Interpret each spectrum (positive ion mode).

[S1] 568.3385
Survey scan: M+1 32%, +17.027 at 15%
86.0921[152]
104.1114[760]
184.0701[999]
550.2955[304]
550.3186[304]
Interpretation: Ion formula C30H51NO7P+; adduct and structure open. This scan alone may not settle the call. tR 136 s.

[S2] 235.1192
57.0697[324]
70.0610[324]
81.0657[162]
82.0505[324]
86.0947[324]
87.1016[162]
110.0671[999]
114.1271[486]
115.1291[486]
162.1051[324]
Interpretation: Ion formula probably C11H15N4O2+. This scan alone may not settle the call. Some main peaks are unassigned, so the spectrum may be mixed. The spectrum may be mixed. tR 136 s.

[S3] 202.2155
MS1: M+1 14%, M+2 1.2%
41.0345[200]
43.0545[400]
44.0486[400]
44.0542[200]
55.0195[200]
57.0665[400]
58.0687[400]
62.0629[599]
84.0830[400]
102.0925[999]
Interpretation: Ion formula C12H28NO+; adduct and structure open. This scan alone may not settle the call. Some main peaks are unassigned, so the spectrum may be mixed. tR 138 s.

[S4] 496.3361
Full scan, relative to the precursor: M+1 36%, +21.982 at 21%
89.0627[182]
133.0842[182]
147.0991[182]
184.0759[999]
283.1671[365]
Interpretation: Ion formula probably C24H51NO7P+. Possibly formed in the source. (p = 0.53). tR 138 s.
Peak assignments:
- 283.1671 = C12H28O5P+
- 184.0759 = C12H10NO+

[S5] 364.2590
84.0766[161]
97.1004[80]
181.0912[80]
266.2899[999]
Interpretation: Ion formula probably C18H39NO4P+. This scan alone may not settle the call. Some main peaks are unassigned, so the spectrum may be mixed. tR 138 s.

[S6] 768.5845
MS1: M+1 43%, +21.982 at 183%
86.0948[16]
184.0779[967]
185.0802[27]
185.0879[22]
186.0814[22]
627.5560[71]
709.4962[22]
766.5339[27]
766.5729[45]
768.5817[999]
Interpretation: Ion formula probably C44H81NO7P+. What was isolated is the M+2 isotope of that ion. tR 139 s.

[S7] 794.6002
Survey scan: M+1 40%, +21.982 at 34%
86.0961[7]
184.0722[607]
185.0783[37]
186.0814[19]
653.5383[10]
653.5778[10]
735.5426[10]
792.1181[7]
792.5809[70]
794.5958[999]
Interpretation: Probably PC O-38:6, C46H82NO7P, as [M+H]+. What was isolated is the M+2 isotope of that ion. (p = 0.75). tR 139 s.

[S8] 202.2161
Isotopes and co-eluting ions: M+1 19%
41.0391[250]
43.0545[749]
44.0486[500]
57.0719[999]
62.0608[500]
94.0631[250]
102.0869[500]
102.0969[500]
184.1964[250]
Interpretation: Ion formula C12H28NO+; adduct and structure open. Some main peaks are unassigned, so the spectrum may be mixed. tR 140 s.

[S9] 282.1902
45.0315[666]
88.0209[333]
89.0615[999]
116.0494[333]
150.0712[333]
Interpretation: Ion formula probably C12H28NO6+. This scan alone may not settle the call. Some main peaks are unassigned, so the spectrum may be mixed. The spectrum may be mixed. tR 140 s.

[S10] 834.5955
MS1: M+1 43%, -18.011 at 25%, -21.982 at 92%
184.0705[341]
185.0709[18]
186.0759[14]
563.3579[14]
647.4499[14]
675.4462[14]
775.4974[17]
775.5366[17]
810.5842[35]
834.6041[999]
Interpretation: Ion formula C48H85NO8P+; adduct and structure open. tR 141 s.

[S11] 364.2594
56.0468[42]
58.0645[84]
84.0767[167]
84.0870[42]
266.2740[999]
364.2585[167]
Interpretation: Ion formula probably C18H39NO4P+. This scan alone may not settle the call. tR 141 s.

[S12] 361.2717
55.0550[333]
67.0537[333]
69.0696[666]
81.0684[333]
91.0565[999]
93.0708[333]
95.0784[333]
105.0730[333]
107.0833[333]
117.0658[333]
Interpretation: Ion formula probably C23H37O3+. Possibly formed in the source. Some main peaks are unassigned, so the spectrum may be mixed. tR 142 s.

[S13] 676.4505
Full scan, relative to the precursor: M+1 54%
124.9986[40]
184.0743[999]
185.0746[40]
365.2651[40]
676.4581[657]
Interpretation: Likely formula C35H66NO9P ([M+H]+, ion C35H67NO9P+). Class: Glycerophospholipids. (p = 0.83). tR 143 s.
Peak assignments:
- 676.4581 = precursor
- 365.2651 = C22H37O4+
- 124.9986 = C2H6O4P+

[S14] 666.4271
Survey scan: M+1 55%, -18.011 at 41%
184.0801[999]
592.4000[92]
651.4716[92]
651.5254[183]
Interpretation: Ion formula probably C33H65NO10P+. This scan alone may not settle the call. (p = 0.70). tR 144 s.
Peak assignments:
- 184.0801 = C5H14NO6+

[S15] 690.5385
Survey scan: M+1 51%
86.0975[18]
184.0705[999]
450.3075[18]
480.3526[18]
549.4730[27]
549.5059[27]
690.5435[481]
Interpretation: Ion formula C38H77NO7P+; adduct and structure open. This scan alone may not settle the call. tR 144 s.

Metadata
Organism: Homo sapiens
Acquired on: ABI Sciex 6600 TripleTOF
Study design: Untargeted metabolomics of wild-type and circLARP2-deficient (CRISPR knockout) PLC hepatocellular carcinoma cells. The study asks how loss of this circular RNA changes cellular metabolism and lipid content.
Material: Cultured cells
Genotype: wild type
Strain: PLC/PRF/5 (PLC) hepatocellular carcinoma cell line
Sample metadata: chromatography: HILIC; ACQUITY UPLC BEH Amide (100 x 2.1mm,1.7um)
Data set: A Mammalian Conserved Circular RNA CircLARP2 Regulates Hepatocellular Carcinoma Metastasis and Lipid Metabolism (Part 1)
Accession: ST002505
